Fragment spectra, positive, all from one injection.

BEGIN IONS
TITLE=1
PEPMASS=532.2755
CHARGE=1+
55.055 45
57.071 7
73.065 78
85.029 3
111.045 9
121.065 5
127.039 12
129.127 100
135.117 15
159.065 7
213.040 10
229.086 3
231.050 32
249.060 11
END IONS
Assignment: C25H42NO11+; most likely C25H38O11 as [M+NH4]+. No structure assigned. It comes off at 6.4 min.
Peak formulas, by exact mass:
55.055: C4H7+
57.071: C4H9+
73.065: C4H9O+
111.045: C6H7O2+
121.065: C8H9O+
127.039: C6H7O3+
129.127: C8H17O+
135.117: C10H15+
159.065: C7H11O4+
213.040: C9H9O6+
231.050: C9H11O7+
249.060: C9H13O8+

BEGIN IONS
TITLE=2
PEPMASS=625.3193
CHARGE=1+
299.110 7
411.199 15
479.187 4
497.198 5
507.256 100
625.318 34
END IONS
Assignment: C30H50NaO12+; most likely C30H50O12 as [M+Na]+. No structure assigned. This ion alone may not settle the call. It comes off at 6.4 min.
Peak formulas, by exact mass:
299.110: C12H20NaO7+
411.199: C19H32NaO8+
497.198: C22H34NaO11+ loss of C8H16O
507.256: C25H40NaO9+ loss of C5H10O3
625.318: C30H50NaO12+ precursor

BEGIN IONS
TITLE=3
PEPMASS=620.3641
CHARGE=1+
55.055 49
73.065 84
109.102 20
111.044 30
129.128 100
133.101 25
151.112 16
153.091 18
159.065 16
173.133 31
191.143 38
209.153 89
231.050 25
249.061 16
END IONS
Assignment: C30H54NO12+; most likely C30H50O12 as [M+NH4]+. No structure assigned. It comes off at 6.4 min.
Peak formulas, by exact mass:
55.055: C4H7+
73.065: C4H9O+
109.102: C8H13+
111.044: C6H7O2+
129.128: C8H17O+
133.101: C10H13+
151.112: C10H15O+
153.091: C9H13O2+
159.065: C7H11O4+
173.133: C13H17+
191.143: C13H19O+
209.153: C13H21O2+
231.050: C9H11O7+
249.061: C9H13O8+

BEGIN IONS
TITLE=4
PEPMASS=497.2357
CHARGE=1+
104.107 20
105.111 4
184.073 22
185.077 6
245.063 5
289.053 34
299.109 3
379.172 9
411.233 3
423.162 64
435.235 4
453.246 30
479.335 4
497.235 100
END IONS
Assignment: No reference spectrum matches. Formula: undetermined. Neutral losses: CO2 to 453.246. By mass alone: 104.107 C5H14NO+. Often a marker: 104.107 (choline); isomers are possible. It comes off at 6.4 min.

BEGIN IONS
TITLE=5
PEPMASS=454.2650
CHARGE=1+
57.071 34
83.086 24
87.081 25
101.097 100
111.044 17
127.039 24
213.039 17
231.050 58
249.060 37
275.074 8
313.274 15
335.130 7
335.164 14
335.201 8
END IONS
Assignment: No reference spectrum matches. Formula: undetermined. By mass alone: 127.039 C6H7O3+, 111.044 C6H7O2+, 101.097 C6H13O+, 87.081 C5H11O+, 83.086 C6H11+. It comes off at 6.6 min.

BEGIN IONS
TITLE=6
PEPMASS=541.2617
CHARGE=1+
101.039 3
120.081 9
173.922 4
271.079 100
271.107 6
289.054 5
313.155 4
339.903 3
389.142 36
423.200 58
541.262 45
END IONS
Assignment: Ion formula probably C25H42NaO11+. This scan alone may not settle the call. It comes off at 6.7 min.
Peak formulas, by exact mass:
271.079: C10H16NaO7+
289.054: C9H14NaO9+
389.142: C15H26NaO10+ loss of C10H16O
423.200: C20H32NaO8+ loss of C5H10O3
541.262: C25H42NaO11+ precursor

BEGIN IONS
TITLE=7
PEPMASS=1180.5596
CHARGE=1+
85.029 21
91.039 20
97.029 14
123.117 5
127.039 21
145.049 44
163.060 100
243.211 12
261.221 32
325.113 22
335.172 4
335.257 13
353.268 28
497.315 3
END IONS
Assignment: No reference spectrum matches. Formula: undetermined. By mass alone: 127.039 C6H7O3+, 123.117 C9H15+, 97.029 C5H5O2+, 91.039 C3H7O3+, 85.029 C4H5O2+. It comes off at 6.7 min.

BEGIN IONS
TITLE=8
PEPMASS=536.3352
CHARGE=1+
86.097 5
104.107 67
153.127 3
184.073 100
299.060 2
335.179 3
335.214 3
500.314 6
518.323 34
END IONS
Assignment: A weak lead: LPC 18:2;O, C26H50NO8P, [M+H]+. It comes off at 6.7 min.
Peak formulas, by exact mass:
86.097: C5H12N+
104.107: C5H14NO+
184.073: C5H15NO4P+
500.314: C26H47NO6P+ loss of 2 H2O
518.323: C26H49NO7P+ loss of H2O

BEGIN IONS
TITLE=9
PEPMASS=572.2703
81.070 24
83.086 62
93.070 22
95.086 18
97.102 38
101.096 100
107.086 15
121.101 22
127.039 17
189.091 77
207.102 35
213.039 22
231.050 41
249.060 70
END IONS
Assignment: Ion formula probably C27H42NO12+. It comes off at 6.8 min.
Peak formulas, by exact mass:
81.070: C6H9+
83.086: C6H11+
93.070: C7H9+
95.086: C7H11+
97.102: C7H13+
101.096: C6H13O+
107.086: C8H11+
121.101: C9H13+
127.039: C6H7O3+
189.091: C12H13O2+
207.102: C12H15O3+
213.039: C9H9O6+
231.050: C9H11O7+
249.060: C9H13O8+

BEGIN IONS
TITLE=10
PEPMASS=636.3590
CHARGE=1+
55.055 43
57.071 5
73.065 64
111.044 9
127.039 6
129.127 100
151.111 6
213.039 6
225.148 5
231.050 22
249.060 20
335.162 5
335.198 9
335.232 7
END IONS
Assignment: C30H54NO13+; most likely C30H50O13 as [M+NH4]+. No structure assigned. This ion alone may not settle the call. It comes off at 7.0 min.
Peak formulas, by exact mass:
55.055: C4H7+
57.071: C4H9+
73.065: C4H9O+
111.044: C6H7O2+
127.039: C6H7O3+
129.127: C8H17O+
213.039: C9H9O6+
225.148: C13H21O3+
231.050: C9H11O7+
249.060: C9H13O8+

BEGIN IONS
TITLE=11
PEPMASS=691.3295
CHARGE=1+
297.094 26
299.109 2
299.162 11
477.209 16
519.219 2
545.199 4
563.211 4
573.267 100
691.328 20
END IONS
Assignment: Ion formula probably C34H52NaO13+. It comes off at 7.0 min.
Peak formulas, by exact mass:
297.094: C12H18NaO7+
299.162: C17H24NaO3+
477.209: C23H34NaO9+
573.267: C29H42NaO10+ loss of C5H10O3
691.328: C34H52NaO13+ precursor

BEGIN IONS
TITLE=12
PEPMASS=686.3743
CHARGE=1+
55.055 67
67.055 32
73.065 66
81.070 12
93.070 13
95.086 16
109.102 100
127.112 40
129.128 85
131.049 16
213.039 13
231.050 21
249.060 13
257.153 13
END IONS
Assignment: C34H56NO13+; most likely C34H52O13 as [M+NH4]+. No structure assigned. It comes off at 7.0 min.
Peak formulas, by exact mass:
55.055: C4H7+
67.055: C5H7+
73.065: C4H9O+
81.070: C6H9+
93.070: C7H9+
95.086: C7H11+
109.102: C8H13+
127.112: C8H15O+
129.128: C8H17O+
131.049: C9H7O+
213.039: C9H9O6+
231.050: C9H11O7+
249.060: C9H13O8+

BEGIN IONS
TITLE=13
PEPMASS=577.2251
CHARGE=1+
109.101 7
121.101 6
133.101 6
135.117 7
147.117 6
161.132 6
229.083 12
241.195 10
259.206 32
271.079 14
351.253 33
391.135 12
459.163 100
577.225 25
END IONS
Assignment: Ion formula probably C27H38NaO12+. This ion alone may not settle the call. It comes off at 7.0 min.
Peak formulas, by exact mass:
109.101: C8H13+
121.101: C9H13+
133.101: C10H13+
135.117: C10H15+
147.117: C11H15+
161.132: C12H17+
229.083: C12H14NaO3+
241.195: C18H25+
259.206: C18H27O+
271.079: C10H16NaO7+
351.253: C21H35O4+
459.163: C22H28NaO9+ loss of C5H10O3
577.225: C27H38NaO12+ precursor

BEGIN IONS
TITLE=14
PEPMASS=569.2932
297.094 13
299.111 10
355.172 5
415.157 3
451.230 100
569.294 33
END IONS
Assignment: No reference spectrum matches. Candidate ion formulas, none certain: C33H45O6S+, score 0.31. It comes off at 7.0 min.

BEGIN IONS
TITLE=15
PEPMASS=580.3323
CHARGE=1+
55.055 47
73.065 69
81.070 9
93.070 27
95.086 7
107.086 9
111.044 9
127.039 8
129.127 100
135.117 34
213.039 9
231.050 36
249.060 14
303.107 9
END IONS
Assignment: C27H50NO12+; most likely C27H46O12 as [M+NH4]+. No structure assigned. It comes off at 7.1 min.
Peak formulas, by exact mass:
55.055: C4H7+
73.065: C4H9O+
81.070: C6H9+
93.070: C7H9+
95.086: C7H11+
107.086: C8H11+
111.044: C6H7O2+
127.039: C6H7O3+
129.127: C8H17O+
135.117: C10H15+
213.039: C9H9O6+
231.050: C9H11O7+
249.060: C9H13O8+
303.107: C13H19O8+

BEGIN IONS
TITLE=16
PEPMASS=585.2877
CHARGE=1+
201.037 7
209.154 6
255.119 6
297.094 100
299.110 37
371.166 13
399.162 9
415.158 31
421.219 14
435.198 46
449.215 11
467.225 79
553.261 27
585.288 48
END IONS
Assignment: C27H46NaO12+; most likely C27H46O12 as [M+Na]+. No structure assigned. This ion alone may not settle the call. It comes off at 7.2 min.
Peak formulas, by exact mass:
201.037: C6H10NaO6+
209.154: C13H21O2+
297.094: C12H18NaO7+
299.110: C12H20NaO7+
399.162: C17H28NaO9+ loss of C10H18O3
415.158: C17H28NaO10+ loss of C10H18O2
421.219: C21H34NaO7+ loss of C6H12O5
435.198: C21H32NaO8+ loss of C6H14O4
449.215: C22H34NaO8+ loss of C5H12O4
467.225: C22H36NaO9+ loss of C5H10O3
553.261: C26H42NaO11+ loss of CH4O
585.288: C27H46NaO12+ precursor

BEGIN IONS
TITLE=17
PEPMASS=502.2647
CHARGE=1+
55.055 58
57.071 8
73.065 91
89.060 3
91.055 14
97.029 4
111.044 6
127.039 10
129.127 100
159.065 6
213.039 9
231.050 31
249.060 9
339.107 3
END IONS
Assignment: C24H40NO10+; most likely C24H36O10 as [M+NH4]+. No structure assigned. It comes off at 7.2 min.
Peak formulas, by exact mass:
55.055: C4H7+
57.071: C4H9+
73.065: C4H9O+
91.055: C7H7+
111.044: C6H7O2+
127.039: C6H7O3+
129.127: C8H17O+
159.065: C7H11O4+
213.039: C9H9O6+
231.050: C9H11O7+
249.060: C9H13O8+

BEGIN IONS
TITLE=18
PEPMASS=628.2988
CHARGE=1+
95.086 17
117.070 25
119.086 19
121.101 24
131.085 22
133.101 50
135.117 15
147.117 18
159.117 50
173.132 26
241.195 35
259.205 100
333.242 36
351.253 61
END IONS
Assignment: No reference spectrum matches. Candidate ion formulas, none certain: C30H46NO13+, score 0.20. By mass alone: 173.132 C13H17+, 159.117 C12H15+, 147.117 C11H15+, 135.117 C10H15+, 133.101 C10H13+, 131.085 C10H11+, 121.101 C9H13+, 119.086 C9H11+, 117.070 C9H9+, 95.086 C7H11+. It comes off at 7.2 min.

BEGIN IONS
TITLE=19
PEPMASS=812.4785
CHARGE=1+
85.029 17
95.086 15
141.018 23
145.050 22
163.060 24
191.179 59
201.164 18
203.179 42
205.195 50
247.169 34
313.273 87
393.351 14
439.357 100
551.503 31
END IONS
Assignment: Tentatively CC1(C)CCC2(C(=O)O)CCC3(C)C(=CCC4C5(C)CCC(OC6OC(CO)C(O)C(O)C6OC6OC(C(=O)O)C(O)C(O)C6O)C(C)(C)C5CCC43C)C2C1 or a related isomer (C42H66O14, [M+NH4]+). Likely class: Prenol lipids. It comes off at 7.2 min.
Peak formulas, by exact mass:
85.029: C4H5O2+
95.086: C7H11+
141.018: C6H5O4+
145.050: C6H9O4+
163.060: C6H11O5+
191.179: C14H23+
201.164: C15H21+
203.179: C15H23+
205.195: C15H25+
247.169: C16H23O2+
313.273: C19H37O3+
393.351: C29H45+
439.357: C30H47O2+
Possible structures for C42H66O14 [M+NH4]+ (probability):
Calendulaglycoside E, CC1(C)CCC2(C(=O)O)CCC3(C)C(=CCC4C5(C)CCC(OC6OC(C(=O)O)C(OC7OC(CO)C(O)C(O)C7O)C(O)C6O)C(C)(C)C5CCC43C)C2C1 (0.07)
CC1(C)CCC2(C(=O)O)CCC3(C)C(=CCC4C5(C)CCC(OC6OC(CO)C(O)C(O)C6OC6OC(C(=O)O)C(O)C(O)C6O)C(C)(C)C5CCC43C)C2C1 (0.04)
other (0.89)

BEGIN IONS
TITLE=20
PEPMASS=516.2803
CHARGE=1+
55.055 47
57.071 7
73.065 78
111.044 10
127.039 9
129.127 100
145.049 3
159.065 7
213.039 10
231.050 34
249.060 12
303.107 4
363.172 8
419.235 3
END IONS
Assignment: Ion formula probably C25H42NO10+. It comes off at 7.3 min.
Peak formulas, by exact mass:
55.055: C4H7+
57.071: C4H9+
73.065: C4H9O+
111.044: C6H7O2+
127.039: C6H7O3+
129.127: C8H17O+
159.065: C7H11O4+
213.039: C9H9O6+
231.050: C9H11O7+
249.060: C9H13O8+
303.107: C13H19O8+

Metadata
Organism or sample type: Levisticum officinale
MS platform: Orbitrap Fusion
Study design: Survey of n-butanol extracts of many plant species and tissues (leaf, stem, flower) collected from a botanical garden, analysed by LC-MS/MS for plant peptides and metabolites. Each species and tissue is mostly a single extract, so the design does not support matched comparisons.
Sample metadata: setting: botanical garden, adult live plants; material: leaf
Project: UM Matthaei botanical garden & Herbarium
